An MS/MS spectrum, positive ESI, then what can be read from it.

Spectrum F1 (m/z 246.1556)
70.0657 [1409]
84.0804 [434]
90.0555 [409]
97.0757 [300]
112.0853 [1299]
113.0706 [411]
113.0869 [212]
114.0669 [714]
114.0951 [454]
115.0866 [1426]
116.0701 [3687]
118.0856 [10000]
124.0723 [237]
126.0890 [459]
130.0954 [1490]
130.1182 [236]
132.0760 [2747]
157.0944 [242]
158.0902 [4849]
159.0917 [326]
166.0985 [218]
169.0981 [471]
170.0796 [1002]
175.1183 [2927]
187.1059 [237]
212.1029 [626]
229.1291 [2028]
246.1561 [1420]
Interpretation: Tentative composition C9H20N5O3+. This spectrum alone may not be enough to confirm it. tR 0.2 min.
Peak assignments: 70.0657 C4H8N+ (loss of C5H12N4O3); 84.0804 C5H10N+ (loss of C4H10N4O3); 90.0555 C3H8NO2+ (loss of C6H12N4O); 113.0706 C5H9N2O+ (loss of C4H11N3O2); 115.0866 C5H11N2O+ (loss of C4H9N3O2); 116.0701 C5H10NO2+ (loss of C4H10N4O); 118.0856 C5H12NO2+ (loss of C4H8N4O); 132.0760 C4H10N3O2+ (loss of C5H10N2O); 170.0796 C6H10N4O2+•; 175.1183 C6H15N4O2+ (loss of C3H5NO); 229.1291 C9H17N4O3+ (loss of NH3); 246.1561 precursor
Possible structures for C9H19N5O3 [M+H]+ (probability): Arginylalanine, CC(NC(=O)C(N)CCCNC(=N)N)C(=O)O: 0.06; alanylarginine, CC(N)C(=O)NC(CCCN=C(N)N)C(=O)O: 0.05; other: 0.89

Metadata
Source given for the study: food metagenome
MS platform: maXis
Study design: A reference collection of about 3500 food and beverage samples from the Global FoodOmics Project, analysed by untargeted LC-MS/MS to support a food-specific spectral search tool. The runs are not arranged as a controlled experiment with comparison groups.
Material: food and beverage
Method: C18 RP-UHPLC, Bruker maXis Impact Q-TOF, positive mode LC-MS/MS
Extract: ethanol
Project: Global Foodomics dataset 3500
Tags: food
Accession: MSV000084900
